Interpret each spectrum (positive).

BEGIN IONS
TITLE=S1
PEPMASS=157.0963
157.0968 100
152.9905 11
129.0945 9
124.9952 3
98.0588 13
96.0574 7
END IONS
Likely formula C7H12N2O2 ([M+H]+, ion C7H13N2O2+). It comes off at 0.9 min.

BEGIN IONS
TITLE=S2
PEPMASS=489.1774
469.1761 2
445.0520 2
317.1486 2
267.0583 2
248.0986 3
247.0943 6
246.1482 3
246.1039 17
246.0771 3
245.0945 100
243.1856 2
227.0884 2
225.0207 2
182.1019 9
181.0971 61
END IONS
Tentative composition C20H33N4O6S2+. Another ion of the same compound would help confirm this. (p = 0.51). It comes off at 1.1 min.
Assigned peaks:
m/z 181.0971 C9H13N2O2+
m/z 246.1039 C16H12N3+

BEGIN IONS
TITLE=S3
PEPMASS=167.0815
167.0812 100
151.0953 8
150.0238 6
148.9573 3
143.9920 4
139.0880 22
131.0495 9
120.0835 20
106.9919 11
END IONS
Tentative composition C8H11N2O2+. A better scan would help confirm this. It comes off at 1.2 min.

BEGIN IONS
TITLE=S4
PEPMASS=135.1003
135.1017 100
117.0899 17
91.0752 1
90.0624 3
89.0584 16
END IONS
Likely 2-(2-Ethoxyethoxy)ethanol, CCOCCOCCO (C6H14O3, [M+H]+). Class: Organooxygen compounds. (p = 0.79). It comes off at 1.5 min.
Chance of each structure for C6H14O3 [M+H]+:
2-(2-Ethoxyethoxy)ethanol, CCOCCOCCO, p=0.79
other, p=0.21
Assigned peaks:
m/z 89.0584 C4H9O2+ loss of C2H6O
m/z 91.0752 C4H11O2+ loss of C2H4O
m/z 117.0899 C6H13O2+ loss of H2O
m/z 135.1017 C6H15O3+ (precursor)

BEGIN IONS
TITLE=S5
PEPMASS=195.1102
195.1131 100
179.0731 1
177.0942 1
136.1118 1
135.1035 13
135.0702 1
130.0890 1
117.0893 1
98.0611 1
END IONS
Ranked ion formulas (unconfirmed): C10H15N2O2+ (53% of fragment height). It comes off at 1.5 min.

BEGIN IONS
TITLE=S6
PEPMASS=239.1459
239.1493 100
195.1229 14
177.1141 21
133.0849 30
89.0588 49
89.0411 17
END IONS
[M+H]+ of C10H22O6; best candidate, uncertain: pentaethylene glycol, OCCOCCOCCOCCOCCO. (p = 0.61). It comes off at 2.0 min.
Assigned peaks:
m/z 89.0588 C4H9O2+ loss of C6H14O4
m/z 133.0849 C6H13O3+ loss of C4H10O3
m/z 177.1141 C8H17O4+ loss of C2H6O2
m/z 195.1229 C8H19O5+ loss of C2H4O
m/z 239.1493 C10H23O6+ (precursor)

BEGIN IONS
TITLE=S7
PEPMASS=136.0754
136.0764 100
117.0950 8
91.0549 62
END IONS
Composition C8H10NO+; not identified further. A better scan would help confirm this. (p = 0.97). It comes off at 2.1 min.
Assigned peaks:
m/z 91.0549 C7H7+ loss of CH3NO
m/z 136.0764 C8H10NO+ (precursor)

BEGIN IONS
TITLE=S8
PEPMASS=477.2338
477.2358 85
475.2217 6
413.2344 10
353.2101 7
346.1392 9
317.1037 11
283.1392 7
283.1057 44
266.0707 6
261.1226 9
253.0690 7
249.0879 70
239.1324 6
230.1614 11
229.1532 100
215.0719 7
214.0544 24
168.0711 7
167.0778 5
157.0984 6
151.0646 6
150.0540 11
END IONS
Likely formula C20H36N4O7S ([M+H]+, ion C20H37N4O7S+). (p = 0.70). It comes off at 2.3 min.
Assigned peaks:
m/z 157.0984 C7H13N2O2+
m/z 214.0544 C9H12NO3S+
m/z 229.1532 C11H21N2O3+
m/z 249.0879 C12H13N2O4+
m/z 266.0707 C9H16NO6S+
m/z 317.1037 C14H21O6S+ loss of C6H16N4O
m/z 477.2358 C20H37N4O7S+ (precursor)

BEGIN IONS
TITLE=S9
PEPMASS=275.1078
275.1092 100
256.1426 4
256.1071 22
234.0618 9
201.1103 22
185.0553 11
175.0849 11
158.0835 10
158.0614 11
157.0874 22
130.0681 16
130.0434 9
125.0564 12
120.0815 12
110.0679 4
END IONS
Precursor loses C2H2O3 to 201.1103. Fragments with one fitting formula: 120.0815 C8H10N+. Possible markers: 120.0815 (phenylalanine immonium). It comes off at 2.3 min.

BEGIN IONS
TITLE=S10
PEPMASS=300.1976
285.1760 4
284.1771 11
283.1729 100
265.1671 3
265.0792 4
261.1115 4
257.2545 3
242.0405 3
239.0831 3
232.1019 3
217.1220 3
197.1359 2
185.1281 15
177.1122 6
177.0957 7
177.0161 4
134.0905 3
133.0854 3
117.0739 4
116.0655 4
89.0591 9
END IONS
Likely Hexaethylene glycol, OCCOCCOCCOCCOCCOCCO (C12H26O7, [M+NH4]+). (p = 0.90). It comes off at 2.3 min.
Chance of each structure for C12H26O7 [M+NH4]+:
Hexaethylene glycol, OCCOCCOCCOCCOCCOCCO, p=0.90
other, p=0.10
Assigned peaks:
m/z 89.0591 C4H9O2+ from *CCOCCO
m/z 283.1729 C12H27O7+ loss of NH3

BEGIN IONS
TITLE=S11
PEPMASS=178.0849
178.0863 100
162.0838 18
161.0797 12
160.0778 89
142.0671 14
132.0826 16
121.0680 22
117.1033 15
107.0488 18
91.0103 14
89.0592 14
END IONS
Fragments with one fitting formula: 89.0592 C4H9O2+. Possible markers: 89.0592 (polyethylene glycol unit). It comes off at 2.3 min.

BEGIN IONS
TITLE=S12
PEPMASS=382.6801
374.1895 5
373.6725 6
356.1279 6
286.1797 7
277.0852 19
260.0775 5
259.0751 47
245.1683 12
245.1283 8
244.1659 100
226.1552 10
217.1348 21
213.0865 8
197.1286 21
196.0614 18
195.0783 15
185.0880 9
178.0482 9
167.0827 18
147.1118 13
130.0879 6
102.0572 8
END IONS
Fragments with one fitting formula: 147.1118 C6H15N2O2+, 130.0879 C6H12NO2+. It comes off at 2.4 min.

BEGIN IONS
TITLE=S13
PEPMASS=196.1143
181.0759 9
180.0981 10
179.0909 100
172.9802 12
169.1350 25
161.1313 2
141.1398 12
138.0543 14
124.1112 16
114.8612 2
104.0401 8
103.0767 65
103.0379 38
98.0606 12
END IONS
Precursor loses NH3 to 179.0909. It comes off at 2.5 min.

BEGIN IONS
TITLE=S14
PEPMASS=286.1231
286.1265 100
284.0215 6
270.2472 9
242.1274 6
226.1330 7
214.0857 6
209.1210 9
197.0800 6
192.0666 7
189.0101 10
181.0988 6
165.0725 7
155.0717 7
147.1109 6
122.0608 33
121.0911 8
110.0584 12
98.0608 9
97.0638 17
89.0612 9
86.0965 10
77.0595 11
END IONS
Fragments with one fitting formula: 89.0612 C4H9O2+, 86.0965 C5H12N+, 77.0595 C3H9O2+. Possible markers: 89.0612 (polyethylene glycol unit), 86.0965 (leucine or isoleucine immonium). It comes off at 2.5 min.

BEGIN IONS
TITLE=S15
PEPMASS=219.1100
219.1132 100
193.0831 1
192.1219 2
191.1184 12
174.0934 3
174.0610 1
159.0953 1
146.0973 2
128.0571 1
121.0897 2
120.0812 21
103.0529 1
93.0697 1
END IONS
Likely formula C12H14N2O2 ([M+H]+, ion C12H15N2O2+). (p = 0.88). It comes off at 2.5 min.
Chance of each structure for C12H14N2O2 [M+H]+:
Rogletimide, CCC1(c2ccncc2)CCC(=O)NC1=O, p=0.25
Cyclo(L-Phe-Ala), CC1NC(=O)C(Cc2ccccc2)NC1=O, p=0.09
other, p=0.66
Assigned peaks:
m/z 93.0697 C7H9+ loss of C5H6N2O2
m/z 120.0812 C8H10N+ loss of C4H5NO2
m/z 146.0973 C10H12N+ loss of C2H3NO2
m/z 174.0934 C11H12NO+ loss of CH3NO
m/z 191.1184 C11H15N2O+ loss of CO
m/z 219.1132 C12H15N2O2+ (precursor)

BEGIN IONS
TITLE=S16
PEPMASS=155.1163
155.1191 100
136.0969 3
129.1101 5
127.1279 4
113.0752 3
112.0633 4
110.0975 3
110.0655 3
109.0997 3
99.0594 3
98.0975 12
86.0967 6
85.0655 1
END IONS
Likely formula C8H14N2O ([M+H]+, ion C8H15N2O+). (p = 0.79). It comes off at 2.6 min.
Assigned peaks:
m/z 85.0655 C5H9O+ loss of C3H6N2
m/z 86.0967 C5H12N+ loss of C3H3NO
m/z 98.0975 C6H12N+ loss of C2H3NO
m/z 110.0975 C7H12N+ loss of CH3NO
m/z 155.1191 C8H15N2O+ (precursor)

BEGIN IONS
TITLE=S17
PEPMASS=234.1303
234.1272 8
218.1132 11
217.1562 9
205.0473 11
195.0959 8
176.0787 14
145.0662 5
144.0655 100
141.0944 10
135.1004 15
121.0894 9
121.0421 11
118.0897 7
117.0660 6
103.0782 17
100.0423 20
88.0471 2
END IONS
Fragments with one fitting formula: 135.1004 C6H15O3+. Ranked ion formulas (unconfirmed): C10H20NO5+ (40% of fragment height). It comes off at 2.6 min.

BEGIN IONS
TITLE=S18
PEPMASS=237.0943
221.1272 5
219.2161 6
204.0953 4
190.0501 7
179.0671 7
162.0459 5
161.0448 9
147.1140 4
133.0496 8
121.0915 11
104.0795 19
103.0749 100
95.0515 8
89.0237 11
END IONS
Ranked ion formulas (unconfirmed): C9H17O7+ (41% of fragment height). It comes off at 2.6 min.

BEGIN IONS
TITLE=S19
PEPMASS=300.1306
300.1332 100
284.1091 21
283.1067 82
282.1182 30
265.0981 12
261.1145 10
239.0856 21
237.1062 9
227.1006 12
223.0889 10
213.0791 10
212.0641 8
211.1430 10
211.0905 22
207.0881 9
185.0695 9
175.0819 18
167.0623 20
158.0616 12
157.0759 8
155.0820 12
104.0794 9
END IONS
Likely formula C16H17N3O3 ([M+H]+, ion C16H18N3O3+). A better scan would help confirm this. (p = 0.83). It comes off at 2.7 min.
Chance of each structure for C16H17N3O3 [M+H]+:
O=C1C2CC3(O)c4ccccc4NC3N2C(=O)C2CCCN12, p=0.23
other, p=0.77
Assigned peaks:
m/z 155.0820 C7H11N2O2+ loss of C9H7NO
m/z 157.0759 C10H9N2+ loss of C6H9NO3
m/z 158.0616 C10H8NO+ loss of C6H10N2O2
m/z 167.0623 C11H7N2+ loss of C5H11NO3
m/z 185.0695 C11H9N2O+ loss of C5H9NO2
m/z 223.0889 C14H11N2O+ loss of C2H7NO2
m/z 265.0981 C16H13N2O2+ loss of H2O + NH3
m/z 283.1067 C16H15N2O3+ loss of NH3
m/z 300.1332 C16H18N3O3+ (precursor)

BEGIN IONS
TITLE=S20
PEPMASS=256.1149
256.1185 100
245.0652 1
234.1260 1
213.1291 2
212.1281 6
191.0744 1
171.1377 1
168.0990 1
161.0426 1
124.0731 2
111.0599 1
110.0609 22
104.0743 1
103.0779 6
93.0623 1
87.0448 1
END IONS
Precursor loses CO2 to 212.1281, C6H10O4 to 110.0609. It comes off at 2.8 min.

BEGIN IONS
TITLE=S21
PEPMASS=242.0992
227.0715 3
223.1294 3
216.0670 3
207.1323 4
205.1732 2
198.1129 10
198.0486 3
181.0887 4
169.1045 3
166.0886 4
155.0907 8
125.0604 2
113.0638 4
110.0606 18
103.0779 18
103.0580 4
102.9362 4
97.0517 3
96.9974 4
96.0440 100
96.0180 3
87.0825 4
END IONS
Precursor loses CO2 to 198.1129, C5H8O4 to 110.0606, C6H10O4 to 96.0440. It comes off at 2.8 min.

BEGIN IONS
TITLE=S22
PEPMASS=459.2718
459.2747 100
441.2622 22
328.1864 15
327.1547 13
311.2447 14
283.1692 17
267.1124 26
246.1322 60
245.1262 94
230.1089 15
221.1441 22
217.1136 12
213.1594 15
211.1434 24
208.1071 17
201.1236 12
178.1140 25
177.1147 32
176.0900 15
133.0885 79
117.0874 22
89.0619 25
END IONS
Precursor loses H2O to 441.2622. It comes off at 2.9 min.

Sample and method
Acquired on: maXis
Preparation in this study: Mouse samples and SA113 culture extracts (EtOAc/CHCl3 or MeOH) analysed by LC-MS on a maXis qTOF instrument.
This injection: run type: medium control; extract: ethyl acetate/chloroform; strain: SA113
Data set: Staphylococcus aureus SA113 - Mice atopic dermatitis experiments
